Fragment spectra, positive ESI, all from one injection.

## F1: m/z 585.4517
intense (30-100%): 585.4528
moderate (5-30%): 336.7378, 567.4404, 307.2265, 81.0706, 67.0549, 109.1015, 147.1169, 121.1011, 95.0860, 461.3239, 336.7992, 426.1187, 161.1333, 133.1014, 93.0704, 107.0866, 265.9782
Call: Ion formula C37H61O5+; adduct and structure open. Estimated probability 0.94. RT = 0.4 min.
Fragment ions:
  585.4528 = C37H61O5+ (precursor)
  567.4404 = C37H59O4+ (loss of H2O)
  307.2265 = C19H31O3+
  161.1333 = C12H17+
  147.1169 = C11H15+
  133.1014 = C10H13+
  121.1011 = C9H13+
  109.1015 = C8H13+
  95.0860 = C7H11+
  93.0704 = C7H9+
  81.0706 = C6H9+
  67.0549 = C5H7+

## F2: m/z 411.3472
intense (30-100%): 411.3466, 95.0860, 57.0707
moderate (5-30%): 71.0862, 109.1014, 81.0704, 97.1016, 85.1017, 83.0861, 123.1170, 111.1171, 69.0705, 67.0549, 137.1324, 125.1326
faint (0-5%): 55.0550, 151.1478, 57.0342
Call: Ion formula probably C25H47O4+. RT = 0.7 min.
Fragment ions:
  411.3466 = C25H47O4+ (precursor)
  151.1478 = C11H19+
  137.1324 = C10H17+
  125.1326 = C9H17+
  123.1170 = C9H15+
  111.1171 = C8H15+
  109.1014 = C8H13+
  97.1016 = C7H13+
  95.0860 = C7H11+
  85.1017 = C6H13+
  83.0861 = C6H11+
  81.0704 = C6H9+
  71.0862 = C5H11+
  69.0705 = C5H9+
  67.0549 = C5H7+
  57.0707 = C4H9+
  57.0342 = C3H5O+
  55.0550 = C4H7+

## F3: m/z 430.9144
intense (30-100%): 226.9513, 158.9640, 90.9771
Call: Reads as inorganic or metal-containing ion. Estimated probability 0.80. RT = 1.8 min

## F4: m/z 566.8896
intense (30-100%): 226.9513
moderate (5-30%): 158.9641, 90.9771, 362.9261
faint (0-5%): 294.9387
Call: Reads as inorganic or metal-containing ion. Estimated probability 0.80. RT = 1.8 min

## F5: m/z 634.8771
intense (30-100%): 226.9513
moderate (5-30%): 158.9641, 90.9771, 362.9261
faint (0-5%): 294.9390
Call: Reads as inorganic or metal-containing ion. Estimated probability 0.80. RT = 1.8 min

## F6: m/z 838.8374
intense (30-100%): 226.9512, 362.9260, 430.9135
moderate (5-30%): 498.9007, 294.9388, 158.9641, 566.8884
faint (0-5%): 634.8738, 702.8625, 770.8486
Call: Likely salt cluster ion: C12H8O20F6Na11+. Estimated probability 0.89. RT = 1.8 min

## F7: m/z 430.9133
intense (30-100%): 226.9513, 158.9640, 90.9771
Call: Reads as inorganic or metal-containing ion. Estimated probability 0.80. RT = 1.8 min

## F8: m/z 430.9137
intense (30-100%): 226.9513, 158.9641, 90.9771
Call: Reads as inorganic or metal-containing ion. Estimated probability 0.80. RT = 1.8 min

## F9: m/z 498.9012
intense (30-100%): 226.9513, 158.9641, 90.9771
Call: Likely salt cluster ion: C7H3O10F6Na6+. Estimated probability 0.96. RT = 1.8 min

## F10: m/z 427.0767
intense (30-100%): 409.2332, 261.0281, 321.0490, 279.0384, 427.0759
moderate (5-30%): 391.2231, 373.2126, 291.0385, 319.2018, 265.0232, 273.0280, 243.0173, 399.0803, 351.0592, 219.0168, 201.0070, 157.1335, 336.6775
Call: Mass differences fit C6H10O5 to 265.0232. Fragments with one fitting formula: 157.1335 C8H17N2O+. RT = 1.9 min

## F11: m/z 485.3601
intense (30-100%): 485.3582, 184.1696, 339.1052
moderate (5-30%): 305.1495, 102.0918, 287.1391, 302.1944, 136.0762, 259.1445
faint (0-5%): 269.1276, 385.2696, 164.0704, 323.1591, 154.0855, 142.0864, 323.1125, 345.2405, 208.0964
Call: Ion formula probably C26H49N2O6+. A better scan would help confirm this. RT = 1.9 min

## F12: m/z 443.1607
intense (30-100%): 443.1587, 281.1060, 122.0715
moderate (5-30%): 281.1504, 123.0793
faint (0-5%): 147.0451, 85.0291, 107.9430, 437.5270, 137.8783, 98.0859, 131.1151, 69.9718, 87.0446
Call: Ion formula probably C18H27N4O7S+. Estimated probability 0.67. RT = 1.9 min.
Fragment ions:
  443.1587 = C18H27N4O7S+ (precursor)
  281.1504 = C14H21N2O4+
  281.1060 = C12H17N4O2S+
  123.0793 = C6H9N3+•
  122.0715 = C6H8N3+
  85.0291 = C4H5O2+
Chance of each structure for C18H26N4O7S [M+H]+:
  Cc1ncc(Cn2c(C)c(CCOC3OC(CO)C(O)C(O)C3O)sc2=O)c(N)n1 (in silico), p=0.17
  not listed, p=0.83

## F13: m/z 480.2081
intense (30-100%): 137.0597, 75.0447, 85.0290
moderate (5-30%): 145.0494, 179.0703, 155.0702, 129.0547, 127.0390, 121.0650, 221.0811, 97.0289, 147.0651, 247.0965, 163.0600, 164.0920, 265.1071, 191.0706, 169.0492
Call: [M+NH4]+ of C20H30O12; a weak lead is Verbasoside, CC1OC(OC2C(O)C(CO)OC(OCCc3ccc(O)c(O)c3)C2O)C(O)C(O)C1O or something close to it. Estimated probability 0.52. RT = 1.9 min.
Fragment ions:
  247.0965 = C14H15O4+
  221.0811 = C12H13O4+
  191.0706 = C11H11O3+
  179.0703 = C10H11O3+
  169.0492 = C8H9O4+
  164.0920 = C6H14NO4+
  163.0600 = C6H11O5+
  155.0702 = C8H11O3+
  147.0651 = C6H11O4+
  145.0494 = C6H9O4+
  137.0597 = C8H9O2+
  129.0547 = C6H9O3+
  127.0390 = C6H7O3+
  121.0650 = C8H9O+
  97.0289 = C5H5O2+
  85.0290 = C4H5O2+
  75.0447 = C3H7O2+

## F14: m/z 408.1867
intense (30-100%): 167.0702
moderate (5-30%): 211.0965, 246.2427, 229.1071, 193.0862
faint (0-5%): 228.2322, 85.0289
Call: [M+NH4]+ of C17H26O10; a weak lead is COc1cc(CC(O)CO)cc(OC)c1OC1OC(CO)C(O)C(O)C1O or something close to it. Estimated probability 0.52. RT = 2.6 min.
Fragment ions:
  229.1071 = C11H17O5+
  211.0965 = C11H15O4+
  193.0862 = C11H13O3+
  167.0702 = C9H11O3+
Chance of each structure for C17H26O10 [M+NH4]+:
  COc1cc(CC(O)CO)cc(OC)c1OC1OC(CO)C(O)C(O)C1O, p=0.41
  Todatriol glucoside, COc1cc(CC(O)COC2OC(CO)C(O)C(O)C2O)cc(O)c1OC, p=0.10
  COc1cc(CC(O)COC2OC(CO)C(O)C(O)C2O)cc(OC)c1O, p=0.06
  not listed, p=0.43

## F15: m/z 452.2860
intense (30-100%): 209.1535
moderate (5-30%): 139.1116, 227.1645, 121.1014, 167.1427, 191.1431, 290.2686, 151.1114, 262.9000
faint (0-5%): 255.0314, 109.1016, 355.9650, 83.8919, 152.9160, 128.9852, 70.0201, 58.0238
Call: Likely formula C21H38O9 ([M+NH4]+, ion C21H42NO9+). A better scan would help confirm this. Estimated probability 0.80. RT = 3.2 min.
Fragment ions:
  290.2686 = C16H36NO3+
  227.1645 = C13H23O3+
  209.1535 = C13H21O2+
  191.1431 = C13H19O+
  167.1427 = C11H19O+
  151.1114 = C10H15O+
  139.1116 = C9H15O+
  121.1014 = C9H13+
  109.1016 = C8H13+

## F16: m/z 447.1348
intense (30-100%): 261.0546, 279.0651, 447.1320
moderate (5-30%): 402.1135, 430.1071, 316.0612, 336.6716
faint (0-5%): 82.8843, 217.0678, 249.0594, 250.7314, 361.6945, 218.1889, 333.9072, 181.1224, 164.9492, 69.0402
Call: Formula candidates: C28H19N2O4+, score 0.55; C20H23N4O6S+, score 0.17; C23H24N2NaO4S+, score 0.11. Assuming C28H19N2O4+: fragments: 430.1071 C28H16NO4+, 402.1135 C27H16NO3+, 316.0612 C19H10NO4+, 279.0651 C17H11O4+, 261.0546 C17H9O3+. Mass differences fit NH3 to 430.1071, CH3NO to 402.1135. RT = 3.3 min

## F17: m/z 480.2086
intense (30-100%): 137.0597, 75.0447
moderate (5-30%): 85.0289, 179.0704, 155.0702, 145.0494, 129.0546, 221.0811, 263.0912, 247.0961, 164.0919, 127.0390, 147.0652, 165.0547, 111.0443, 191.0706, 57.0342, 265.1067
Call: [M+NH4]+ of C20H30O12; a weak lead is Verbasoside, CC1OC(OC2C(O)C(CO)OC(OCCc3ccc(O)c(O)c3)C2O)C(O)C(O)C1O or something close to it. Estimated probability 0.52. RT = 3.3 min.
Fragment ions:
  263.0912 = C14H15O5+
  247.0961 = C14H15O4+
  221.0811 = C12H13O4+
  191.0706 = C11H11O3+
  179.0704 = C10H11O3+
  165.0547 = C9H9O3+
  164.0919 = C6H14NO4+
  155.0702 = C8H11O3+
  147.0652 = C6H11O4+
  145.0494 = C6H9O4+
  137.0597 = C8H9O2+
  129.0546 = C6H9O3+
  127.0390 = C6H7O3+
  111.0443 = C6H7O2+
  85.0289 = C4H5O2+
  75.0447 = C3H7O2+
  57.0342 = C3H5O+

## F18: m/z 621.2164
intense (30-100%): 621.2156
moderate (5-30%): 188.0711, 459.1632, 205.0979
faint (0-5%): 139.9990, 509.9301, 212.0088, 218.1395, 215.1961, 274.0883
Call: Ion formula C28H38NaO14+; adduct and structure open. A better scan would help confirm this. RT = 3.3 min

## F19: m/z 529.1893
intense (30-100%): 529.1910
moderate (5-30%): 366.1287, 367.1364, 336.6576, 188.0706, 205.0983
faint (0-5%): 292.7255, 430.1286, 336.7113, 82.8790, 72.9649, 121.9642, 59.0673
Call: Ion formula probably C22H34NaO13+. RT = 3.4 min

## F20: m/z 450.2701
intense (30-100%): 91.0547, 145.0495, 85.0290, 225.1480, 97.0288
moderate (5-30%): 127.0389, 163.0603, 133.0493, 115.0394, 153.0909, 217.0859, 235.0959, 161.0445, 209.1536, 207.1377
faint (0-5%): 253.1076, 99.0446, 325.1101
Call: Likely formula C21H36O9 ([M+NH4]+, ion C21H40NO9+). A better scan would help confirm this. Estimated probability 0.75. RT = 3.5 min.
Fragment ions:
  235.0959 = C13H15O4+
  225.1480 = C13H21O3+
  217.0859 = C13H13O3+
  209.1536 = C13H21O2+
  207.1377 = C13H19O2+
  163.0603 = C6H11O5+
  161.0445 = C6H9O5+
  153.0909 = C9H13O2+
  145.0495 = C6H9O4+
  133.0493 = C5H9O4+
  127.0389 = C6H7O3+
  115.0394 = C5H7O3+
  99.0446 = C5H7O2+
  97.0288 = C5H5O2+
  91.0547 = C7H7+
  85.0290 = C4H5O2+

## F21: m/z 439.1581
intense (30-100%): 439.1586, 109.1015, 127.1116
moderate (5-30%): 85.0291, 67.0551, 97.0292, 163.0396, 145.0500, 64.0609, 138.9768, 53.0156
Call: Likely formula C19H28O10 ([M+Na]+, ion C19H28NaO10+). Another ion of the same compound would help confirm this. Estimated probability 0.81. RT = 3.6 min.
Fragment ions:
  439.1586 = C19H28NaO10+ (precursor)
  163.0396 = C9H7O3+
  145.0500 = C6H9O4+
  127.1116 = C8H15O+
  109.1015 = C8H13+
  97.0292 = C5H5O2+
  85.0291 = C4H5O2+
  67.0551 = C5H7+

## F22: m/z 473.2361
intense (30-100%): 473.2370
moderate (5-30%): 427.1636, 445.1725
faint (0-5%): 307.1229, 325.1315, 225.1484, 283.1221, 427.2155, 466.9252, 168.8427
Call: Ion formula C21H38NaO10+; adduct and structure open. A better scan would help confirm this. RT = 3.7 min

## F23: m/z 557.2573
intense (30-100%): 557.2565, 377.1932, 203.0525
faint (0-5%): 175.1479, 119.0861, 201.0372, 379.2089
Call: [M+Na]+ of C25H42O12; a weak lead is CC1=C(C=CC(C)OC2OC(CO)C(O)C(O)C2O)C(C)(C)CC(OC2OC(CO)C(O)C(O)C2O)C1 or something close to it. Class: Prenol lipids. Estimated probability 0.61. RT = 3.8 min.
Fragment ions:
  557.2565 = C25H42NaO12+ (precursor)
  377.1932 = C19H30NaO6+
  203.0525 = C6H12NaO6+
Chance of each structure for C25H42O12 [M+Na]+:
  CC1=C(C=CC(C)OC2OC(CO)C(O)C(O)C2O)C(C)(C)CC(OC2OC(CO)C(O)C(O)C2O)C1, p=0.61
  not listed, p=0.39

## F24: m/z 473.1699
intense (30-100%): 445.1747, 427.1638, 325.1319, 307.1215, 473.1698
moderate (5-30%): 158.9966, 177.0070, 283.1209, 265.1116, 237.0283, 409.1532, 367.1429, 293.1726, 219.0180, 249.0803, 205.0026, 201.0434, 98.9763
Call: Reads as metal adduct ion. Estimated probability 0.50. RT = 3.9 min

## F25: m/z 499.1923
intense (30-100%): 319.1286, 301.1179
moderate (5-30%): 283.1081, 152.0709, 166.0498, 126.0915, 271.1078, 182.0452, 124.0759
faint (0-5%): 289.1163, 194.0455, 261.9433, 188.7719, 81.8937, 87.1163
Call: Likely formula C22H30N2O11 ([M+H]+, ion C22H31N2O11+). Estimated probability 0.86. RT = 3.9 min.
Fragment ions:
  319.1286 = C16H19N2O5+
  301.1179 = C16H17N2O4+
  271.1078 = C15H15N2O3+
  194.0455 = C9H8NO4+
  182.0452 = C8H8NO4+
  166.0498 = C8H8NO3+
  152.0709 = C8H10NO2+
  126.0915 = C7H12NO+
  124.0759 = C7H10NO+

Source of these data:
Source: Nematanthus
Instrument: Orbitrap Fusion
This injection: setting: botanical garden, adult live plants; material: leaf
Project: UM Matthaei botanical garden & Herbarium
Keywords: Plant peptides
